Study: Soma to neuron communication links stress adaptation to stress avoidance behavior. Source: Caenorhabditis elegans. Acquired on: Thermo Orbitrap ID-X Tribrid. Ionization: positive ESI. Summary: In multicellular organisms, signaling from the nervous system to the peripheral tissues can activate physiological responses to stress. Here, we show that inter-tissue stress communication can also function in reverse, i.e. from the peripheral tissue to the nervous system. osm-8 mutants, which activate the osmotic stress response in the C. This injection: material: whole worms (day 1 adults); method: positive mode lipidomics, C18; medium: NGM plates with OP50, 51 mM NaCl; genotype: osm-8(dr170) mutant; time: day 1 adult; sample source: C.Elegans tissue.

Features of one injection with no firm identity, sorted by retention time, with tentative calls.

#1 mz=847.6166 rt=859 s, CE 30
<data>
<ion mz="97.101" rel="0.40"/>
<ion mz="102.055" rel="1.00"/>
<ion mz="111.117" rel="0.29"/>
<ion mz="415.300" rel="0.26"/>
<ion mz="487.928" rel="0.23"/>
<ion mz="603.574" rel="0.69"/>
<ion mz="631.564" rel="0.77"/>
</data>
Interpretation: Small ions: 111.117 C8H15+, 102.055 C4H8NO2+, 97.101 C7H13+.

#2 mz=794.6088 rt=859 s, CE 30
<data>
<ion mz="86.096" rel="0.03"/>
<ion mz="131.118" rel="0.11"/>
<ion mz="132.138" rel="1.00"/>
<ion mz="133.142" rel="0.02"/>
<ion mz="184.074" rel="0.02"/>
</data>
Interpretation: Small ions: 132.138 C7H18NO+, 131.118 C6H15N2O+.

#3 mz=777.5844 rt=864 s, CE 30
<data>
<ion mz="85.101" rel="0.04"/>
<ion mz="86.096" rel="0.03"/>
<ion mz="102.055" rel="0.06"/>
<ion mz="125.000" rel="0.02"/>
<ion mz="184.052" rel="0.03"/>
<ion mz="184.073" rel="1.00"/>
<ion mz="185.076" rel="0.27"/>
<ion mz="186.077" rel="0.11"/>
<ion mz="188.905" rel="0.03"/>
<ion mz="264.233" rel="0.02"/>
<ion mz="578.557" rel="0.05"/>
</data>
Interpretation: Tentatively the lipid PC 34:1;O (C42H82NO9P, [M+H]+). The selected precursor is its M+1 isotope peak. The spectrum may be mixed.

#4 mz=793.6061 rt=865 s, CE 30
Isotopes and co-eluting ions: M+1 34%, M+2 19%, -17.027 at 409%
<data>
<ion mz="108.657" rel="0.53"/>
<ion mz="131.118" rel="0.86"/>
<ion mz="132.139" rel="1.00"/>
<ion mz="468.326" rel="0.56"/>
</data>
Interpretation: Composition C42H86N2O9P+; not identified further. This ion alone may not settle the call.
Fragment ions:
  131.118 = C6H15N2O+
  132.139 = C7H18NO+

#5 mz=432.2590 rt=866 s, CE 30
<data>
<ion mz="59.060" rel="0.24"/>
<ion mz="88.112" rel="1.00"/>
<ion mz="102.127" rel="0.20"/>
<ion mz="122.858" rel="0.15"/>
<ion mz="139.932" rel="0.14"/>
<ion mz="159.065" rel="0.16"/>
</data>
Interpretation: Small ions: 159.065 C7H11O4+, 102.127 C6H16N+, 88.112 C5H14N+, 59.060 C2H7N2+. The spectrum may be mixed.

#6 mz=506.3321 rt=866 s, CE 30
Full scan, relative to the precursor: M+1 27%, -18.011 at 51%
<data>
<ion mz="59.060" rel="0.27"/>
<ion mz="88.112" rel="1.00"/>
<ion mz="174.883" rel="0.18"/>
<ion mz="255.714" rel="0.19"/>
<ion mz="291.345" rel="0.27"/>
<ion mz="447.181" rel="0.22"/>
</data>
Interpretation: Small ions: 88.112 C5H14N+, 59.060 C2H7N2+.

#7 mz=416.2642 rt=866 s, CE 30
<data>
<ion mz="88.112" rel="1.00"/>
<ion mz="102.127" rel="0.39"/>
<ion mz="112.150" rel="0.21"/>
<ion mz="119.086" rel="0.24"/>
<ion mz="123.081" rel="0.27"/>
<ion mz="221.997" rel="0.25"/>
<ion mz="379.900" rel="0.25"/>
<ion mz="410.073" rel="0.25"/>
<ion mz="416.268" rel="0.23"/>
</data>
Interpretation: Small ions: 123.081 C8H11O+, 119.086 C9H11+, 102.127 C6H16N+, 88.112 C5H14N+. The spectrum may be mixed.

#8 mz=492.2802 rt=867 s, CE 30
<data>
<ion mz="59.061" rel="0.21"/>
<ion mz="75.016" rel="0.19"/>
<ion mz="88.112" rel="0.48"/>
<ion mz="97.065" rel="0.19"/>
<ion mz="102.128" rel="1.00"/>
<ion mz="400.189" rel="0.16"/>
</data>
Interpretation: Small ions: 102.128 C6H16N+, 88.112 C5H14N+, 59.061 C2H7N2+. The spectrum may be mixed.

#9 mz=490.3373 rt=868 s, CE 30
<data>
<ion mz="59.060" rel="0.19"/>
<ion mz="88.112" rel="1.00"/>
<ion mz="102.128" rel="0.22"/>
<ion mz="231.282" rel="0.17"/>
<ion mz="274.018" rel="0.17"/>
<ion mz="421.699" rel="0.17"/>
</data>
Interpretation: Small ions: 88.112 C5H14N+, 59.060 C2H7N2+. The spectrum may be mixed.

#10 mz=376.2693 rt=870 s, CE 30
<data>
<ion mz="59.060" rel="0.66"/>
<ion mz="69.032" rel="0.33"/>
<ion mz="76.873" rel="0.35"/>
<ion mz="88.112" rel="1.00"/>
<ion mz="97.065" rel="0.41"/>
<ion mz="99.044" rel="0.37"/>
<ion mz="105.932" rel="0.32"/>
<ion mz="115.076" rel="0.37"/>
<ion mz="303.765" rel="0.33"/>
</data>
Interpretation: Tentative composition C19H38NO6+. This scan alone may not settle the call. The spectrum may be mixed.
Fragment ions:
  69.032 = C4H5O+
  88.112 = C5H14N+
  97.065 = C6H9O+
  99.044 = C5H7O2+
  115.076 = C6H11O2+

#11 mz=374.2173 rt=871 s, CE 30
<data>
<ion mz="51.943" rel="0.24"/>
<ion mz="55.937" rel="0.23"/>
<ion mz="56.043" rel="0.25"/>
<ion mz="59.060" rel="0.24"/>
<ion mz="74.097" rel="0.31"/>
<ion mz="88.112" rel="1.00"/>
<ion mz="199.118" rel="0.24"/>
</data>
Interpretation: Small ions: 88.112 C5H14N+, 74.097 C4H12N+, 59.060 C2H7N2+. The spectrum may be mixed.

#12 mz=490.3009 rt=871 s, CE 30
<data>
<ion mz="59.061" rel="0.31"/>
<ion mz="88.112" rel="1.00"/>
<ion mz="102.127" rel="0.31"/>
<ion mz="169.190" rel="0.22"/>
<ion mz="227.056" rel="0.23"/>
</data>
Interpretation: Small ions: 102.127 C6H16N+, 88.112 C5H14N+, 59.061 C2H7N2+. The spectrum may be mixed.

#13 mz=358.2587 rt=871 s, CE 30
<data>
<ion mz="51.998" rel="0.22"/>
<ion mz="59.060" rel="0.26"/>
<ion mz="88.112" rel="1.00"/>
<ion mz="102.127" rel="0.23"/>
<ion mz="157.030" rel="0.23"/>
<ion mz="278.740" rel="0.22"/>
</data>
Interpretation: Tentative composition C19H36NO5+. This ion alone may not settle the call. The spectrum may be mixed.
Fragment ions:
  88.112 = C5H14N+
  102.127 = C6H16N+

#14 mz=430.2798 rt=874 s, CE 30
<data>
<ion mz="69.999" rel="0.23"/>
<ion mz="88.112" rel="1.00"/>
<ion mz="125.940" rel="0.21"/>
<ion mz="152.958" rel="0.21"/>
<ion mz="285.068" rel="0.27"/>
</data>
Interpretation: Small ions: 88.112 C5H14N+. Candidate ion formulas, none certain: C22H40NO7+ (34% of fragment height). The spectrum may be mixed.

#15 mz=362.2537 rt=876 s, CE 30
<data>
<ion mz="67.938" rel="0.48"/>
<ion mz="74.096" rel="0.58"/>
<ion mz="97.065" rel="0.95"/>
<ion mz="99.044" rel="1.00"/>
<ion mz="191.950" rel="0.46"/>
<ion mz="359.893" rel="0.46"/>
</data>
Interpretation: Composition C18H36NO6+; not identified further. This scan alone may not settle the call. The spectrum may be mixed.
Fragment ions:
  74.096 = C4H12N+
  97.065 = C6H9O+
  99.044 = C5H7O2+

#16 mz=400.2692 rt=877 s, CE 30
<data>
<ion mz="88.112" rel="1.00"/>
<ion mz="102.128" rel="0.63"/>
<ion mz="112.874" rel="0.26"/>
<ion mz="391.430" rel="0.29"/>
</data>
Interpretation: Tentative composition C21H38NO6+. The spectrum may be mixed.
Fragment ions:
  88.112 = C5H14N+
  102.128 = C6H16N+

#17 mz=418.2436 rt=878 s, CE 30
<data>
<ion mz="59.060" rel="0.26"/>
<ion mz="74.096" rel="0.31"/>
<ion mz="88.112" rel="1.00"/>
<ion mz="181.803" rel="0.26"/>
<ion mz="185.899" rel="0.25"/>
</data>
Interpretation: Small ions: 88.112 C5H14N+, 74.096 C4H12N+, 59.060 C2H7N2+. The spectrum may be mixed.

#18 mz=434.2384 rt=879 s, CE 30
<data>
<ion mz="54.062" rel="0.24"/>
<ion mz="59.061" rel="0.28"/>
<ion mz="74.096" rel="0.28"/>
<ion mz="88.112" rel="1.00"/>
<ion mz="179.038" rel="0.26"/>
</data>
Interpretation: Small ions: 88.112 C5H14N+, 74.096 C4H12N+, 59.061 C2H7N2+. The spectrum may be mixed.

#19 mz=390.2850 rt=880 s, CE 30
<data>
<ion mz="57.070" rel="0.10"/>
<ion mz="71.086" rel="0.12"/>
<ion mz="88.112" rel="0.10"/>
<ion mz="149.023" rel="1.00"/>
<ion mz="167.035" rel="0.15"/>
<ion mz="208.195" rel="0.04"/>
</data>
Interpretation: Small ions: 88.112 C5H14N+, 71.086 C5H11+, 57.070 C4H9+. The spectrum may be mixed.

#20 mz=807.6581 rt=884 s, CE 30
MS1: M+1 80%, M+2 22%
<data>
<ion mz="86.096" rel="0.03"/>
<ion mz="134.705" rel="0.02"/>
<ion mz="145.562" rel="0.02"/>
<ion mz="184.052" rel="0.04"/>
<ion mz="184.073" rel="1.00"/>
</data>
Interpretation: Tentative composition C44H92N2O8P+.
Fragment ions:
  184.073 = C5H15NO4P+

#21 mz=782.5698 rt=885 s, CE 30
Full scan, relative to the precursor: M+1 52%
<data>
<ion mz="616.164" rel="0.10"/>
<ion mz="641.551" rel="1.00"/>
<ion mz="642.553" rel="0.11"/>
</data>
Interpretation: Composition C44H81NO8P+; not identified further. Class: Glycerophospholipids.
Fragment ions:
  641.551 = C42H73O4+ (loss of C2H8NO4P)

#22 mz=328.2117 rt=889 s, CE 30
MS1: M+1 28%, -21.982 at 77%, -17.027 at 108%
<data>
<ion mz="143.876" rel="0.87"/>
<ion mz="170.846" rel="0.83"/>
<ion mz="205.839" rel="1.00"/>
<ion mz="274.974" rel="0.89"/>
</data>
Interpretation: Tentative composition C17H30NO5+. This ion alone may not settle the call. Much of the strong signal is not assigned to this ion.

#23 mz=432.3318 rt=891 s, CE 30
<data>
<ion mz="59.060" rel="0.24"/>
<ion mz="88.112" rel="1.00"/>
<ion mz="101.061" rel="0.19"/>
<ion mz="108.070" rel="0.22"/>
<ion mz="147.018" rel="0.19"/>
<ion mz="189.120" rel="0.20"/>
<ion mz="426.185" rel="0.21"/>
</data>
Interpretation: Small ions: 88.112 C5H14N+, 59.060 C2H7N2+. Candidate ion formulas, none certain: C23H46NO6+ (27% of fragment height). The spectrum may be mixed.

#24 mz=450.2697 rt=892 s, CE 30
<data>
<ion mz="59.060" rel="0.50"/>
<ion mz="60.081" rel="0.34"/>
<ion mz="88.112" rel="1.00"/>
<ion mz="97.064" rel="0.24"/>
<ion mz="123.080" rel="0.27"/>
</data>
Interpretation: Small ions: 97.064 C6H9O+, 88.112 C5H14N+, 60.081 C3H10N+, 59.060 C2H7N2+. The spectrum may be mixed.

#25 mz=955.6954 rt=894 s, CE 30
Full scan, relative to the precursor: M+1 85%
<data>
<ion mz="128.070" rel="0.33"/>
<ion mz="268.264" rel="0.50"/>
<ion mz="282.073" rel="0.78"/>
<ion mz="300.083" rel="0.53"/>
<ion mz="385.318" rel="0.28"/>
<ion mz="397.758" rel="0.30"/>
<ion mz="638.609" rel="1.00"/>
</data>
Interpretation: Tentative composition C49H100N2O13P+.
Fragment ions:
  128.070 = C6H10NO2+
  282.073 = C9H17NO7P+
  300.083 = C9H19NO8P+
  638.609 = C40H80NO4+
